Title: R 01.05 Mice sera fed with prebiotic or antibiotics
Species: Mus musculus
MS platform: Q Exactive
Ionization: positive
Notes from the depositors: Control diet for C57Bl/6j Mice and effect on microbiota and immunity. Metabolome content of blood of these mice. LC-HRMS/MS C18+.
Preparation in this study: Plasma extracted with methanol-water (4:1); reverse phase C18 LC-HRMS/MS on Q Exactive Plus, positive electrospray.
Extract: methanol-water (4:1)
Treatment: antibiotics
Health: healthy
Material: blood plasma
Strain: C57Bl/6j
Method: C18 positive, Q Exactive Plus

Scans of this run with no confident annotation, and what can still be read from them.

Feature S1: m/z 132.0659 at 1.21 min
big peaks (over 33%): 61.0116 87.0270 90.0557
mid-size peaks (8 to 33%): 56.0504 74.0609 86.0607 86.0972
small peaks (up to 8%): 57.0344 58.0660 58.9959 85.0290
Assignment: Tentative composition C5H10NO3+. Class: Carboxylic acids and derivatives. May be an in-source fragment.
Peak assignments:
  90.0557 C3H8NO2+ (C2H2O lost)
  86.0607 C4H8NO+ (CH2O2 lost)
  85.0290 C4H5O2+ (CH5NO lost)
  74.0609 C3H8NO+ (C2H2O2 lost)
  58.0660 C3H8N+ (C2H2O3 lost)
  57.0344 C3H5O+ (C2H5NO2 lost)
  56.0504 C3H6N+ (C2H4O3 lost)

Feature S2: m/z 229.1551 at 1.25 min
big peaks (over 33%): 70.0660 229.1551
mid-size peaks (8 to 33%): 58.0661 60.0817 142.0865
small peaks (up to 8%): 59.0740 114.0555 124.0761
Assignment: Ion formula C11H21N2O3+; adduct and structure open.
Peak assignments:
  229.1551 C11H21N2O3+ (precursor)
  142.0865 C7H12NO2+ (C4H9NO lost)
  124.0761 C7H10NO+ (C4H11NO2 lost)
  114.0555 C5H8NO2+ (C6H13NO lost)
  70.0660 C4H8N+ (C7H13NO3 lost)
  60.0817 C3H10N+ (C8H11NO3 lost)
  58.0661 C3H8N+ (C8H13NO3 lost)
Chance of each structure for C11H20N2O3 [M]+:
  Tmap, CC(C(=O)N1CCCC1C(=O)[O-])[N+](C)(C)C (60%)
  something else (40%)

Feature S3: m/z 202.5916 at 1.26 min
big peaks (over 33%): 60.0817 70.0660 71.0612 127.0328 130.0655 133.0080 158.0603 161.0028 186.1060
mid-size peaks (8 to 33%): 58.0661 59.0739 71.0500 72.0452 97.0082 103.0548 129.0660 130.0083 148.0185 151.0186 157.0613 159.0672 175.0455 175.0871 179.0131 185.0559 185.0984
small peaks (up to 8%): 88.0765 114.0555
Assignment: Formula: undetermined. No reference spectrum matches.

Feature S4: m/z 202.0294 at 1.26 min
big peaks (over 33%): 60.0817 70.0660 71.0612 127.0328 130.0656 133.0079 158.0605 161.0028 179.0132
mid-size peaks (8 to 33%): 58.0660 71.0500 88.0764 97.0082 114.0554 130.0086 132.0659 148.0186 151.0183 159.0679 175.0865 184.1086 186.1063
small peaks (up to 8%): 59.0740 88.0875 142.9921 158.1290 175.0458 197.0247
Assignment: Formula: undetermined. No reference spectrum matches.

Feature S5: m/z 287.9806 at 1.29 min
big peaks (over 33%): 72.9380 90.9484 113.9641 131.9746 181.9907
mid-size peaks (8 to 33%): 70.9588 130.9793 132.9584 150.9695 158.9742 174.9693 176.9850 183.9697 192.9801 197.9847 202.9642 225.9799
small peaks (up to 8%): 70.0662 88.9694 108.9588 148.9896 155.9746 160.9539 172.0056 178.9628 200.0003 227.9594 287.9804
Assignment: Likely inorganic or metal-containing ion.

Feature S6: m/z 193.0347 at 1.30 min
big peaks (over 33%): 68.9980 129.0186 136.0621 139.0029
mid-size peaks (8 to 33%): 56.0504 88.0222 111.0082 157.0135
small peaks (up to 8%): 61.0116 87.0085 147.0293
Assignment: [M+H]+ of C6H8O7, probably Citric acid, O=C(O)CC(O)(CC(=O)O)C(=O)O.
Peak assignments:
  157.0135 C6H5O5+ (2 H2O lost)
  147.0293 C5H7O5+ (CH2O2 lost)
  129.0186 C5H5O4+ (CH2O2 + H2O lost)
  111.0082 C5H3O3+ (CH6O4 lost)
  87.0085 C3H3O3+ (C3H6O4 lost)
  68.9980 C3HO2+ (C3H8O5 lost)
Chance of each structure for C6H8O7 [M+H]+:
  Citric acid, O=C(O)CC(O)(CC(=O)O)C(=O)O (72%)
  2-[(3R)-3,5,5-trihydroxy-2-oxooxolan-3-yl]acetic acid, O=C(O)CC1(O)CC(O)(O)OC1=O (9%)
  2-(dioxiran-3-ylmethyl)-2-hydroxybutanedioic acid, O=C(O)CC(O)(CC1OO1)C(=O)O (9%)
  something else (10%)

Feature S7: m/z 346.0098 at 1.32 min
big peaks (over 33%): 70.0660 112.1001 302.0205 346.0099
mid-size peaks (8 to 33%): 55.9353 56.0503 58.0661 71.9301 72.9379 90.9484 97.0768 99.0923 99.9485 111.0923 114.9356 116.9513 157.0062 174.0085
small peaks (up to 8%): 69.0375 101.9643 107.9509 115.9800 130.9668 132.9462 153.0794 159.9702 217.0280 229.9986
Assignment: Probably not a sample metabolite as such: iron adduct ion, FeC10H14N2O8+.

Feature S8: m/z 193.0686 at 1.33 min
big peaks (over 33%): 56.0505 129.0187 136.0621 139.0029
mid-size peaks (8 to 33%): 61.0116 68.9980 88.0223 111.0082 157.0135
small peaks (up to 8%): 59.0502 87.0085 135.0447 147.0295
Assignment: Formula: undetermined. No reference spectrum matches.

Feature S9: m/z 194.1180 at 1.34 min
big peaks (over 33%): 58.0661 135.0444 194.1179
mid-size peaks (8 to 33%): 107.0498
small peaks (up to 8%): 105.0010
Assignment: Tentatively (4-carboxyphenyl)methyl-trimethylazanium, C[N+](C)(C)Cc1ccc(C(=O)O)cc1 (C11H16NO2, [M]+).
Peak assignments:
  194.1179 C11H16NO2+ (precursor)
  135.0444 C8H7O2+ (C3H9N lost)
  107.0498 C7H7O+ (C4H9NO lost)
  58.0661 C3H8N+ (C8H8O2 lost)
Chance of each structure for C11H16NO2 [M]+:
  (4-carboxyphenyl)methyl-trimethylazanium, C[N+](C)(C)Cc1ccc(C(=O)O)cc1 (56%)
  (3-carboxyphenyl)methyl-trimethylazanium, C[N+](C)(C)Cc1cccc(C(=O)O)c1 (6%)
  something else (38%)

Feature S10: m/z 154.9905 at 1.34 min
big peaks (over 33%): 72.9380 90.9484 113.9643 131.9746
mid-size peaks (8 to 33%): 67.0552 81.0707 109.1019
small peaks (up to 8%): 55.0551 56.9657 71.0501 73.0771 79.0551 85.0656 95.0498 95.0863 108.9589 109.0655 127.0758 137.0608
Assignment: Probably not a sample metabolite as such: iron adduct ion, FeC4H7N2O+.

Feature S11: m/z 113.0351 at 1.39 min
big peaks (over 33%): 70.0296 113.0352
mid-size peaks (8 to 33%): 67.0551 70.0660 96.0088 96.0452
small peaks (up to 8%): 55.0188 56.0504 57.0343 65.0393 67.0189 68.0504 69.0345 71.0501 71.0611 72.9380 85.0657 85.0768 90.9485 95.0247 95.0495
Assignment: Ion C4H5N2O2+, likely [M+H]+ of C4H4N2O2; structure open.

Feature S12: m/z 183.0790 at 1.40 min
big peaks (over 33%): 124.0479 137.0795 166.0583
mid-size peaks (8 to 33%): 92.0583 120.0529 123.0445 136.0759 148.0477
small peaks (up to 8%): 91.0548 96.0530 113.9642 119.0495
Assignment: Formula: undetermined. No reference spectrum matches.

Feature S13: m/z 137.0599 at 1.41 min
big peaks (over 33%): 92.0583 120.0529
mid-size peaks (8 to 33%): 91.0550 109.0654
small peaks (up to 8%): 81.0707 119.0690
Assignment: Ion C8H9O2+, likely [M+H]+ of C8H8O2; structure open. Some main peaks are unassigned, so the spectrum may be mixed.

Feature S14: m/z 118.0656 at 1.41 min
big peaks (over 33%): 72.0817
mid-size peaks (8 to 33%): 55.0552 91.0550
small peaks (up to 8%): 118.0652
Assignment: Ion formula C8H8N+; adduct and structure open. Some main peaks are unassigned, so the spectrum may be mixed.

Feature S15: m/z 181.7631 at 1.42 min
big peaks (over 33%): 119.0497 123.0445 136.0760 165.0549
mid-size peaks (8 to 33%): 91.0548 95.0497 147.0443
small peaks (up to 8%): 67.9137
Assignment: Formula: undetermined. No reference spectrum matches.

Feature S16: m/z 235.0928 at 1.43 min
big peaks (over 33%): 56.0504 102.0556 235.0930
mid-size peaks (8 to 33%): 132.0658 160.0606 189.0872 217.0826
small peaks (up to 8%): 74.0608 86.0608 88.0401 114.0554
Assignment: [M+H]+ of C8H14N2O6, probably Ethylenediaminetriacetic acid, O=C(O)CNCCN(CC(=O)O)CC(=O)O. Class: Carboxylic acids and derivatives.
Peak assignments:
  235.0930 C8H15N2O6+ (precursor)
  217.0826 C8H13N2O5+ (H2O lost)
  189.0872 C7H13N2O4+ (CH2O2 lost)
  160.0606 C6H10NO4+ (C2H5NO2 lost)
  132.0658 C5H10NO3+ (C3H5NO3 lost)
  114.0554 C5H8NO2+ (C3H7NO4 lost)
  102.0556 C4H8NO2+ (C4H7NO4 lost)
  88.0401 C3H6NO2+ (C5H9NO4 lost)
  86.0608 C4H8NO+ (C4H7NO5 lost)
  74.0608 C3H8NO+ (C5H7NO5 lost)
  56.0504 C3H6N+ (C5H9NO6 lost)
Chance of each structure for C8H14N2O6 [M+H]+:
  Ethylenediaminetriacetic acid, O=C(O)CNCCN(CC(=O)O)CC(=O)O (71%)
  something else (29%)

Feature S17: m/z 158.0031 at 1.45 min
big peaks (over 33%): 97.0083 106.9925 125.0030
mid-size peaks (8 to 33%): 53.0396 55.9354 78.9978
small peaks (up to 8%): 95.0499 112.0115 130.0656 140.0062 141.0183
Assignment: Formula: undetermined. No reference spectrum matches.

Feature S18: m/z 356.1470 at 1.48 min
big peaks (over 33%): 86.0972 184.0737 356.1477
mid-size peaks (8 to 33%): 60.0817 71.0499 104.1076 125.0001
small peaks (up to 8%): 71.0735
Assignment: A weak lead: LPC 5:1;O, C13H26NO8P, [M+H]+.
Peak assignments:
  356.1477 C13H27NO8P+ (precursor)
  184.0737 C5H15NO4P+ (C8H12O4 lost)
  125.0001 C2H6O4P+
  104.1076 C5H14NO+
  86.0972 C5H12N+
  71.0499 C4H7O+
  60.0817 C3H10N+

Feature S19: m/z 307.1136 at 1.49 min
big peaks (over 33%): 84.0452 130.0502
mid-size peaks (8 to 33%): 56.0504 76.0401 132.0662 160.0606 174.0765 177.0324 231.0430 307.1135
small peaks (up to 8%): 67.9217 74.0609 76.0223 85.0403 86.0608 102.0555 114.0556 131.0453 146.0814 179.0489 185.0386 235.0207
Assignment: Tentative composition C11H19N2O8+.
Peak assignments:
  307.1135 C11H19N2O8+ (precursor)
  235.0207 C6H7N2O8+ (C5H12 lost)
  174.0765 C7H12NO4+ (C4H7NO4 lost)
  160.0606 C6H10NO4+ (C5H9NO4 lost)
  146.0814 C6H12NO3+ (C5H7NO5 lost)
  132.0662 C5H10NO3+ (C6H9NO5 lost)
  131.0453 C4H7N2O3+ (C7H12O5 lost)
  130.0502 C5H8NO3+ (C6H11NO5 lost)
  114.0556 C5H8NO2+ (C6H11NO6 lost)
  102.0555 C4H8NO2+
  86.0608 C4H8NO+
  85.0403 C3H5N2O+
  84.0452 C4H6NO+
  76.0401 C2H6NO2+
  74.0609 C3H8NO+
  56.0504 C3H6N+
Chance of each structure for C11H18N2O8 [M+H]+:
  CC(CN(CC(=O)O)CC(=O)O)N(CC(=O)O)CC(=O)O (20%)
  CC(C(=O)O)N(CCN(CC(=O)O)CC(=O)O)CC(=O)O (4%)
  something else (76%)
